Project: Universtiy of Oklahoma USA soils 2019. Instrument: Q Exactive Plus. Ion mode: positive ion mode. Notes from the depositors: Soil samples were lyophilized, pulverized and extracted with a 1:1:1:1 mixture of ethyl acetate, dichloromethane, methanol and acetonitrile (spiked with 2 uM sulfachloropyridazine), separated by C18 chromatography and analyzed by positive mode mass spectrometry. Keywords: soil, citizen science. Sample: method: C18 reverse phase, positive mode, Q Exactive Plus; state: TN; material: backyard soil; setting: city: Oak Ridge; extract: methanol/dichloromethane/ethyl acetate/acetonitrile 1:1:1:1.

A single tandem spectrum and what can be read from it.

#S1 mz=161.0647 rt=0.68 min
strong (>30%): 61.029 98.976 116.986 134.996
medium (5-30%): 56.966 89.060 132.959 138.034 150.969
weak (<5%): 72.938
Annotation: Low-mass fragments fit 89.060 C4H9O2+, 61.029 C2H5O2+.
